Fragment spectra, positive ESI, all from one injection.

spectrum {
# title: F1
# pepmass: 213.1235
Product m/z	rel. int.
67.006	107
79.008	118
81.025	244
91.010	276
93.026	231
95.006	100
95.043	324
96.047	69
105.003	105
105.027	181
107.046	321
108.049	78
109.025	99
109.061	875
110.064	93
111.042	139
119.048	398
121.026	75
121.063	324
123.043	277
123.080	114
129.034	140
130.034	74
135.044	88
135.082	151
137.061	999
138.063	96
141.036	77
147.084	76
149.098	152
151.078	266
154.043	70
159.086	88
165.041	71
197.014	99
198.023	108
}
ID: Low-mass fragments fit 123.080 C8H11O+. No confident formula. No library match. RT 2.8 min.

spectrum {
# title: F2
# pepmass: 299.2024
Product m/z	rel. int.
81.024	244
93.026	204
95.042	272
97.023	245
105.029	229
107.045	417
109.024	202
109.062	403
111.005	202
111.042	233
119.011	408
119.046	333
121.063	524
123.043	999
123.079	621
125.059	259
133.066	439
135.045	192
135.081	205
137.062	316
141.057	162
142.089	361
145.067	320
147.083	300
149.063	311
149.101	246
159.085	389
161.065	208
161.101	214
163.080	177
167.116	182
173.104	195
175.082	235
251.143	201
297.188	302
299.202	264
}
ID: Low-mass fragments fit 135.081 C9H11O+, 125.059 C7H9O2+. No confident formula. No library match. RT 2.8 min.

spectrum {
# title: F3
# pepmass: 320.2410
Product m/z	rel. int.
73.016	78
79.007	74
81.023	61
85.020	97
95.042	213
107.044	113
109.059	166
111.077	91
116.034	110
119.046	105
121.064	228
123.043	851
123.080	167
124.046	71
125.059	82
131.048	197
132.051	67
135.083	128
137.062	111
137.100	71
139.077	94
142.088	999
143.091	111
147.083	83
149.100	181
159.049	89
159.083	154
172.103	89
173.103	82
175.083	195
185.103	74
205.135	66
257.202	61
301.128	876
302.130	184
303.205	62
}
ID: Low-mass fragments fit 173.103 C6H13N4O2+. No confident formula. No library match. RT 3.6 min.

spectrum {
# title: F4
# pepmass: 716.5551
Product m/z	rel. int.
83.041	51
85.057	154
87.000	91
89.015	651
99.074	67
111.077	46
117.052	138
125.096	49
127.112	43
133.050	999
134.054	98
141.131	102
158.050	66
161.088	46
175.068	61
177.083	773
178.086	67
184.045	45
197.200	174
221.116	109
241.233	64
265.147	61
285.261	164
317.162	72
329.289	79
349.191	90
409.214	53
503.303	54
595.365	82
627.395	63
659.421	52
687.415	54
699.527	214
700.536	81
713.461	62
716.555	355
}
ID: Neutral losses: NH3 to 699.527. Low-mass fragments fit 133.050 C5H9O4+. No confident formula. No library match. RT 3.9 min.

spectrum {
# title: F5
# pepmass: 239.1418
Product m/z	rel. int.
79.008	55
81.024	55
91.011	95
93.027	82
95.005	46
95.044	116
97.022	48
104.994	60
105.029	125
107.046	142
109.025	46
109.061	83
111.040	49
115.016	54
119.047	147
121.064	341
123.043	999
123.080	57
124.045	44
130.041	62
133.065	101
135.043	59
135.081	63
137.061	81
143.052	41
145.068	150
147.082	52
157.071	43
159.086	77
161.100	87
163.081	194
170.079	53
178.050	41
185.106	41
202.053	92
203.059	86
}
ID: Low-mass fragments fit 135.081 C9H11O+, 123.080 C8H11O+. No confident formula. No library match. RT 2.9 min.

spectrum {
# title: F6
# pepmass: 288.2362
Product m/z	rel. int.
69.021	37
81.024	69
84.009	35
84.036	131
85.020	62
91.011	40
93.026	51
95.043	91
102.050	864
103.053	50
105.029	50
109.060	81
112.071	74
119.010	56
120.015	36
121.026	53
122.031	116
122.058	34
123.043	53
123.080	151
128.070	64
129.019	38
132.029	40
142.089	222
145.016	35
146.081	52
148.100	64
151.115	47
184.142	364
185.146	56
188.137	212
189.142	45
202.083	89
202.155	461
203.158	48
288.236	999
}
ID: No confident formula. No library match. RT 2.2 min.

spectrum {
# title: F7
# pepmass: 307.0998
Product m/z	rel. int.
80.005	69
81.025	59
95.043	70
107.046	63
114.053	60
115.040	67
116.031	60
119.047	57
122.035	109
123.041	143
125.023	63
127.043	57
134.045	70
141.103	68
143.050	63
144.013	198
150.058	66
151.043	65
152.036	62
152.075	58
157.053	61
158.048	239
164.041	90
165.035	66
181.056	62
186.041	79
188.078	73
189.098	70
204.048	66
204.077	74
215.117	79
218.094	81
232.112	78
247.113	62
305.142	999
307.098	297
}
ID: Low-mass fragments fit 141.103 C7H13N2O+, 125.023 C6H5O3+, 122.035 C5H4N3O+. No confident formula. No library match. RT 1.2 min.

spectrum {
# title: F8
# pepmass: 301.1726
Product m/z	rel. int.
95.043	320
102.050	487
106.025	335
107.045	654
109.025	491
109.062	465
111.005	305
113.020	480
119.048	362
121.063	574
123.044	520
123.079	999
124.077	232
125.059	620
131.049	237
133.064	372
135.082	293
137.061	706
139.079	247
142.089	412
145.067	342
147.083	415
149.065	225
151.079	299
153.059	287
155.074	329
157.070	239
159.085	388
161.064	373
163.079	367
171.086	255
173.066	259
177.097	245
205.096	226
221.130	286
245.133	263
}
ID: No confident formula. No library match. RT 2.7 min.

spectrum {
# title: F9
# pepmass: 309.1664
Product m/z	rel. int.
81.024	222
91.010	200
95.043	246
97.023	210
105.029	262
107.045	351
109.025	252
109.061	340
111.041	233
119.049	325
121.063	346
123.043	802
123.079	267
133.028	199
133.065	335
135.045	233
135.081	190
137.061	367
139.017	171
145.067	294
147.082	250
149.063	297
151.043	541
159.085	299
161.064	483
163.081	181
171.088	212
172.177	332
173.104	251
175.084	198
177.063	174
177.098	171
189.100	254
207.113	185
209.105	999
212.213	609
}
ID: Low-mass fragments fit 171.088 C6H11N4O2+. No confident formula. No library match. RT 2.9 min.

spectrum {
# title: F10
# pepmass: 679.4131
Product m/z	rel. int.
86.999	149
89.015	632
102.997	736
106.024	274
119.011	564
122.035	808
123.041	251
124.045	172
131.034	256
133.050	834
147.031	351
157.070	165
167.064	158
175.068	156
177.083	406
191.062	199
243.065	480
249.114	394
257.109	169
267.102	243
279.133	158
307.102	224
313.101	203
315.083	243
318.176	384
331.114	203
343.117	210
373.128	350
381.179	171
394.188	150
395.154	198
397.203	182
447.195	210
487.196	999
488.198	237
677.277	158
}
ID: Low-mass fragments fit 131.034 C5H7O4+, 122.035 C5H4N3O+. No confident formula. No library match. RT 2.5 min.

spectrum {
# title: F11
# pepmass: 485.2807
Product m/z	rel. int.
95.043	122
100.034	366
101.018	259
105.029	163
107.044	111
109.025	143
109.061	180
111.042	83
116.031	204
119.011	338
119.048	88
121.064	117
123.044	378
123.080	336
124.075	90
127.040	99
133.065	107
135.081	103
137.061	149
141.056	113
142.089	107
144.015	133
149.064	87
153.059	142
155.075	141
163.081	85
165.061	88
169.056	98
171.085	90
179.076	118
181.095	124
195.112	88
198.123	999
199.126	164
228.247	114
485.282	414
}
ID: Low-mass fragments fit 124.075 C7H10NO+, 123.080 C8H11O+. No confident formula. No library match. RT 3.1 min.

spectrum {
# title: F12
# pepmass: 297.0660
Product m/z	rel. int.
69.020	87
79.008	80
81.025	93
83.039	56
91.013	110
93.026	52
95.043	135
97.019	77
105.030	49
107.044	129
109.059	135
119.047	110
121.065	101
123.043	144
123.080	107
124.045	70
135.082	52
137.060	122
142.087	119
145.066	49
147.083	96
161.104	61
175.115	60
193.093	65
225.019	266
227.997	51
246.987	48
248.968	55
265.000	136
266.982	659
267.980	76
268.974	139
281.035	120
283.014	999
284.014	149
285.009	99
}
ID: No confident formula. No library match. RT 3.8 min.

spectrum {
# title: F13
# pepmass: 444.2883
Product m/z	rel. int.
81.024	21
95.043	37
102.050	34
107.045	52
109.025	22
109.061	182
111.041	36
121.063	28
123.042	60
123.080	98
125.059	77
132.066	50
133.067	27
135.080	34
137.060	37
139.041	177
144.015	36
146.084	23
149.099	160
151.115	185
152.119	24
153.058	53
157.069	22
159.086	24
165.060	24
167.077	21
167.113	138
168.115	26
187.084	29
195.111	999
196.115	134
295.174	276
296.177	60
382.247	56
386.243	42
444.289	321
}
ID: Low-mass fragments fit 125.059 C7H9O2+, 123.080 C8H11O+. No confident formula. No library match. RT 2.8 min.

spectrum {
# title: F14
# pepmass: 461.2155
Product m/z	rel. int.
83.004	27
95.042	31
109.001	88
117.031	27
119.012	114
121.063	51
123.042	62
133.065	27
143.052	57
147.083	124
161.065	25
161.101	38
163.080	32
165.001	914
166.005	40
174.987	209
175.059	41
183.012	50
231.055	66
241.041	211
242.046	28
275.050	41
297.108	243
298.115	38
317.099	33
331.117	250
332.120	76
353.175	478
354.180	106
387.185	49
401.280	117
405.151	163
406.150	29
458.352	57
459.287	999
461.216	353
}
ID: Best ion formula, uncertain: C23H34NaO8+. RT 3.4 min.

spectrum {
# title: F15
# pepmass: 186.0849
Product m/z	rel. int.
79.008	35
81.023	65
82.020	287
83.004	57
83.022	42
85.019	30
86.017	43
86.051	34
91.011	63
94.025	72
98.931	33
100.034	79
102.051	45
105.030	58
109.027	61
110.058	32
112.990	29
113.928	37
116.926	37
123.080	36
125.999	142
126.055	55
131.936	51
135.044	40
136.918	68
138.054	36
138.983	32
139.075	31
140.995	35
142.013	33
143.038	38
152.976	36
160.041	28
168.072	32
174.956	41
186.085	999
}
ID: No confident formula. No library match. RT 2.0 min.

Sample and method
Sample origin: Pseudo-nitzschia multistriata
MS platform: impact HD
Preparation in this study: Cells dried and extracted with methanol; supernatants extracted by C18 solid phase extraction and eluted with methanol. UPLC Kinetex C18 column, Bruker Maxis Impact Q-TOF, ESI positive mode.
Extract: methanol; C18 solid phase extraction
Material: culture supernatant (exometabolome)
Title: Pseudo-nitzschia multistriata
Repository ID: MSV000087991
